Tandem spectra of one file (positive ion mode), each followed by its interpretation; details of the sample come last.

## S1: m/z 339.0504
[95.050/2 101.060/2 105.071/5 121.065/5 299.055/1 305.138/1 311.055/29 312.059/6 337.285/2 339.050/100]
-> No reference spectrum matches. Formula candidates: C18H11O7+ (score 0.60, explains 73%). Top candidate: [M+H]+ of C18H10O7. Small ions: 105.071 C8H9+, 101.060 C5H9O2+, 95.050 C6H7O+. RT = 459 s

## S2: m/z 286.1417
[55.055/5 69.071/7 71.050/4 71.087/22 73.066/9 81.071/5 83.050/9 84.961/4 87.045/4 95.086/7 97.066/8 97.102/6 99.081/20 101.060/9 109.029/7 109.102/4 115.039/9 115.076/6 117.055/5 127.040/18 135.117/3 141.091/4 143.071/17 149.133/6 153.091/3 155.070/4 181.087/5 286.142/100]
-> Tentative composition C15H21NNaO3+. Confidence 0.56. RT = 459 s.
Annotated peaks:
m/z 286.142 C15H21NNaO3+ (precursor)
m/z 181.087 C10H13O3+
m/z 155.070 C8H11O3+
m/z 153.091 C9H13O2+
m/z 149.133 C11H17+
m/z 143.071 C7H11O3+
m/z 141.091 C8H13O2+
m/z 135.117 C10H15+
m/z 127.040 C6H7O3+
m/z 117.055 C5H9O3+
m/z 115.076 C6H11O2+
m/z 115.039 C5H7O3+
m/z 109.102 C8H13+
m/z 109.029 C6H5O2+
m/z 101.060 C5H9O2+
m/z 99.081 C6H11O+
m/z 97.102 C7H13+
m/z 97.066 C6H9O+
m/z 95.086 C7H11+
m/z 87.045 C4H7O2+
m/z 83.050 C5H7O+
m/z 81.071 C6H9+
m/z 73.066 C4H9O+
m/z 71.087 C5H11+
m/z 71.050 C4H7O+
m/z 69.071 C5H9+
m/z 55.055 C4H7+

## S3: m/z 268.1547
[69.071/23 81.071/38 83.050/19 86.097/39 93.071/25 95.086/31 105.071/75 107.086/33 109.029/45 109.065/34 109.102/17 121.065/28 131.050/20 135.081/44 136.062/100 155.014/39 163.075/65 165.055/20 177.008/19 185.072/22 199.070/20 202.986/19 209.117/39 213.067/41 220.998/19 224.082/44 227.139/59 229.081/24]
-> Ion formula C14H22NO4+; adduct and structure open. Confidence 0.95. RT = 464 s.
Annotated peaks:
m/z 209.117 C12H17O3+
m/z 165.055 C9H9O3+
m/z 163.075 C10H11O2+
m/z 135.081 C9H11O+
m/z 131.050 C9H7O+
m/z 121.065 C8H9O+
m/z 109.102 C8H13+
m/z 109.065 C7H9O+
m/z 109.029 C6H5O2+
m/z 107.086 C8H11+
m/z 105.071 C8H9+
m/z 95.086 C7H11+
m/z 93.071 C7H9+
m/z 83.050 C5H7O+
m/z 81.071 C6H9+
m/z 69.071 C5H9+

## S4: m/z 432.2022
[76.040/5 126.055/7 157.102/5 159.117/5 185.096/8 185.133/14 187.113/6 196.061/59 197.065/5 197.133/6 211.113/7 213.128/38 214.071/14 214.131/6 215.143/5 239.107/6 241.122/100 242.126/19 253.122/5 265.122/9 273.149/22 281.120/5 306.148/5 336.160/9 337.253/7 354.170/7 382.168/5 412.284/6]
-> Reads as calcium adduct ion (CaC17H34N3O7+). Confidence 0.57. RT = 459 s

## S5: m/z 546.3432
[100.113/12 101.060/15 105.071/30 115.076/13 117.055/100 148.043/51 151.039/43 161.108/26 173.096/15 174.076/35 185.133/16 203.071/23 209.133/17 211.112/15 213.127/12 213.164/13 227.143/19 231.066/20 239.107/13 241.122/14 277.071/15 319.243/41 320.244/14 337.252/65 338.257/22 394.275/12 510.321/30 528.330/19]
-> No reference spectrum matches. No formula scored well. Small ions: 161.108 C10H13N2+, 117.055 C5H9O3+, 105.071 C8H9+, 101.060 C5H9O2+, 100.113 C6H14N+. RT = 466 s

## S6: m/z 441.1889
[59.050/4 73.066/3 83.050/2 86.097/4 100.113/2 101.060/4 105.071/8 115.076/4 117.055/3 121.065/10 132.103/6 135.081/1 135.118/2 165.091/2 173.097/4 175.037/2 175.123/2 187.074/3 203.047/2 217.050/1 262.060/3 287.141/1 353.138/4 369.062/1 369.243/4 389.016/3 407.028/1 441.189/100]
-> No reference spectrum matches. No formula scored well. Small ions: 135.118 C10H15+, 132.103 C6H14NO2+, 117.055 C5H9O3+, 105.071 C8H9+, 101.060 C5H9O2+, 100.113 C6H14N+, 86.097 C5H12N+, 83.050 C5H7O+, 73.066 C4H9O+, 59.050 C3H7O+. Commonly read as 86.097 (leucine or isoleucine immonium), though other structures fit. RT = 462 s

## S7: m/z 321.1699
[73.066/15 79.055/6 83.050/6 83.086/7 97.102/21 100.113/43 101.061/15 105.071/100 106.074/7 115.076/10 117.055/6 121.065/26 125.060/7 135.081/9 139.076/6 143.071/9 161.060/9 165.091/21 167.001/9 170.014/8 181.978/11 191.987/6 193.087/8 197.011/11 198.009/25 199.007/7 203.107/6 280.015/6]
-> Tentative composition C18H25O5+. Confidence 0.75. RT = 465 s.
Annotated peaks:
m/z 203.107 C13H15O2+
m/z 193.087 C11H13O3+
m/z 165.091 C10H13O2+
m/z 161.060 C10H9O2+
m/z 143.071 C7H11O3+
m/z 139.076 C8H11O2+
m/z 135.081 C9H11O+
m/z 125.060 C7H9O2+
m/z 121.065 C8H9O+
m/z 117.055 C5H9O3+
m/z 115.076 C6H11O2+
m/z 105.071 C8H9+
m/z 101.061 C5H9O2+
m/z 97.102 C7H13+
m/z 83.086 C6H11+
m/z 83.050 C5H7O+
m/z 79.055 C6H7+
m/z 73.066 C4H9O+

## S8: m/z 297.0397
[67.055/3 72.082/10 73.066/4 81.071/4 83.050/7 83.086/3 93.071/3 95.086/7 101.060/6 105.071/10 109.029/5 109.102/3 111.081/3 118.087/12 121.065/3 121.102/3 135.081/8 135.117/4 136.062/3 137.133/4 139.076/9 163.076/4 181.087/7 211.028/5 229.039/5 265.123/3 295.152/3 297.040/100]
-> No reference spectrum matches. No formula scored well. Small ions: 118.087 C5H12NO2+, 109.029 C6H5O2+, 101.060 C5H9O2+, 95.086 C7H11+, 93.071 C7H9+, 83.086 C6H11+, 83.050 C5H7O+, 81.071 C6H9+, 73.066 C4H9O+, 72.082 C4H10N+, 67.055 C5H7+. RT = 463 s

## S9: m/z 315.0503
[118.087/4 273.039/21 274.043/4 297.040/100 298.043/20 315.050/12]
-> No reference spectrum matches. Formula candidates: C14H13ClN2NaO3+ (score 0.08, explains 73%). Precursor loses H2O to 297.040. RT = 462 s

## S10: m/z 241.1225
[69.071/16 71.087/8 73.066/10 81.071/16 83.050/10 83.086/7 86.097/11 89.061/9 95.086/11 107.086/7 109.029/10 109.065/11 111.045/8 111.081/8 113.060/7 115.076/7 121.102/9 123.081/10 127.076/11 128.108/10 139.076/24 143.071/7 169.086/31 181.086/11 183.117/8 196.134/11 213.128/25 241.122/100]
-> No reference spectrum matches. No formula scored well. Precursor loses CO to 213.128. Small ions: 127.076 C7H11O2+, 121.102 C9H13+, 111.081 C7H11O+, 109.029 C6H5O2+, 107.086 C8H11+, 95.086 C7H11+, 89.061 C4H9O2+, 86.097 C5H12N+, 83.086 C6H11+, 83.050 C5H7O+, 81.071 C6H9+, 73.066 C4H9O+, 71.087 C5H11+, 69.071 C5H9+. Commonly read as 89.061 (polyethylene glycol unit), 86.097 (leucine or isoleucine immonium), though other structures fit. RT = 460 s

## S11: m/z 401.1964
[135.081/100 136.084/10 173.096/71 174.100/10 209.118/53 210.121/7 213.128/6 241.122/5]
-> Likely formula C23H28O6 ([M+H]+, ion C23H29O6+). Class: Benzene and substituted derivatives. Confidence 0.77. RT = 462 s.
Annotated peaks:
m/z 241.122 C16H17O2+
m/z 213.128 C15H17O+
m/z 209.118 C12H17O3+
m/z 173.096 C12H13O+
m/z 135.081 C9H11O+

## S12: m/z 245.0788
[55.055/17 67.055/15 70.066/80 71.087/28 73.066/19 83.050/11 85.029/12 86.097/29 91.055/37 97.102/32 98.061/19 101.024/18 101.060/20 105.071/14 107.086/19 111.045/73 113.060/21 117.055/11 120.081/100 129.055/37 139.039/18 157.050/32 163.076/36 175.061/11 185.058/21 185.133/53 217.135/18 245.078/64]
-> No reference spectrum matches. No formula scored well. Precursor loses C2H4O2 to 185.058. Small ions: 129.055 C6H9O3+, 117.055 C5H9O3+, 111.045 C6H7O2+, 107.086 C8H11+, 105.071 C8H9+, 101.060 C5H9O2+, 101.024 C4H5O3+, 98.061 C5H8NO+, 91.055 C7H7+, 86.097 C5H12N+, 85.029 C4H5O2+, 83.050 C5H7O+, 73.066 C4H9O+, 71.087 C5H11+, 70.066 C4H8N+, 67.055 C5H7+, 55.055 C4H7+. Commonly read as 91.055 (benzyl or tropylium), 86.097 (leucine or isoleucine immonium), 70.066 (proline immonium), though other structures fit. RT = 465 s

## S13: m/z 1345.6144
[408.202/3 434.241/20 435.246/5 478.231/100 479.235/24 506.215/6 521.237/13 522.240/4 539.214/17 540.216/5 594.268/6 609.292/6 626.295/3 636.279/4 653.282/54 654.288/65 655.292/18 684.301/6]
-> Tentative composition C70H86N10NaO16+. Another ion of the same compound would help confirm this. Some main peaks are unassigned, so the spectrum may be mixed. RT = 458 s

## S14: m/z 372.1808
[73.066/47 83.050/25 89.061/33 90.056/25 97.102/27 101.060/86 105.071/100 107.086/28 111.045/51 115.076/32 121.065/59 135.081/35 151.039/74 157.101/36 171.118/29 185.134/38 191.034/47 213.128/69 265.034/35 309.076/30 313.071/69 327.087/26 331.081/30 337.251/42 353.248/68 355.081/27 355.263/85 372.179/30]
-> Likely formula C21H25NO5 ([M+H]+, ion C21H26NO5+). Confidence 0.82. RT = 461 s.
Annotated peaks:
m/z 372.179 C21H26NO5+ (precursor)
m/z 213.128 C15H17O+
m/z 191.034 C10H7O4+
m/z 185.134 C14H17+
m/z 171.118 C13H15+
m/z 157.101 C12H13+
m/z 151.039 C8H7O3+
m/z 135.081 C9H11O+
m/z 121.065 C8H9O+
m/z 115.076 C6H11O2+
m/z 111.045 C6H7O2+
m/z 107.086 C8H11+
m/z 105.071 C8H9+
m/z 101.060 C5H9O2+
m/z 97.102 C7H13+
m/z 90.056 C3H8NO2+
m/z 83.050 C5H7O+
m/z 73.066 C4H9O+

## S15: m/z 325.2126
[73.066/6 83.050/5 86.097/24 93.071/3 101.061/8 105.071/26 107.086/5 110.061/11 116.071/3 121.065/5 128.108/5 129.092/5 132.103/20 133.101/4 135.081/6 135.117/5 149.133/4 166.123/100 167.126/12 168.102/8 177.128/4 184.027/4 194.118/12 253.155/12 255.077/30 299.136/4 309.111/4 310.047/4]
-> Tentative composition C17H29N2O4+. Confidence 0.77. RT = 464 s.
Annotated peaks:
m/z 253.155 C13H21N2O3+
m/z 194.118 C11H16NO2+
m/z 177.128 C12H17O+
m/z 168.102 C9H14NO2+
m/z 166.123 C10H16NO+
m/z 149.133 C11H17+
m/z 135.117 C10H15+
m/z 135.081 C9H11O+
m/z 133.101 C10H13+
m/z 132.103 C6H14NO2+
m/z 129.092 C7H13O2+
m/z 128.108 C7H14NO+
m/z 121.065 C8H9O+
m/z 110.061 C6H8NO+
m/z 107.086 C8H11+
m/z 105.071 C8H9+
m/z 101.061 C5H9O2+
m/z 86.097 C5H12N+
m/z 83.050 C5H7O+
m/z 73.066 C4H9O+

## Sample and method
Organism: Fusarium fujikuroi
Mass spectrometer: Q Exactive
This injection: treatment: unconditioned medium control; material: culture extract; medium: low-nitrogen ICI medium (6 mM NH4NO3)
Title: Fusarium
